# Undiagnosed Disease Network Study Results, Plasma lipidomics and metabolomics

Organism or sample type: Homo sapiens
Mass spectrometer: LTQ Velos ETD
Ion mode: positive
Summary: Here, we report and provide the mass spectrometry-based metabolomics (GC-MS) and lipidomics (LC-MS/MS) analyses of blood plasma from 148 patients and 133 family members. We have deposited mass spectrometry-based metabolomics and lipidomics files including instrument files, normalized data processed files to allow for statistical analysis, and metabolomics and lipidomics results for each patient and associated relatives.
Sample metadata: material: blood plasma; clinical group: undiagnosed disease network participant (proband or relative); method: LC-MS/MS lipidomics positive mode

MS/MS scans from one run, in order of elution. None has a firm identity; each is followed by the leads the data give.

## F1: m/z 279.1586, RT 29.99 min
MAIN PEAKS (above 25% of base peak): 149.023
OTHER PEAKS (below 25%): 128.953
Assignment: Ion C16H23O4+, likely [M+H]+ of C16H22O4; structure open. (p = 0.86).
Candidates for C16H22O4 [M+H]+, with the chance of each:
  Dibutyl phthalate, CCCCOC(=O)c1ccccc1C(=O)OCCCC 0.29
  Diisobutyl phthalate, CC(C)COC(=O)c1ccccc1C(=O)OCC(C)C 0.08
  Octyl hydrogen phthalate, CCCCCCCCOC(=O)c1ccccc1C(=O)O 0.07
  2-Methyl butyl propyl phthalate, CCCOC(=O)c1ccccc1C(=O)OCC(C)CC 0.03
  something else 0.53
Fragment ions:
  149.023 C8H5O3+ (loss of C8H18O)

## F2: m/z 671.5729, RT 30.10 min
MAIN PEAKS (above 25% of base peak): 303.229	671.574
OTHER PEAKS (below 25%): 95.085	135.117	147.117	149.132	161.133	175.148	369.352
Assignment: A weak lead: CE 18:2, C45H76O2, [M+Na]+. (p = 0.57).
Fragment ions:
  671.574 C45H76NaO2+ (precursor)
  369.352 C27H45+
  303.229 C18H32NaO2+
  175.148 C13H19+
  161.133 C12H17+
  149.132 C11H17+
  147.117 C11H15+
  135.117 C10H15+
  95.085 C7H11+

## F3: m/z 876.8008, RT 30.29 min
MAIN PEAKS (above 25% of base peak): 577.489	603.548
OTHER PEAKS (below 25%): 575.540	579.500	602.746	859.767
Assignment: Composition C55H106NO6+; not identified further. This scan alone may not settle the call. Some main peaks are unassigned, so the spectrum may be mixed.
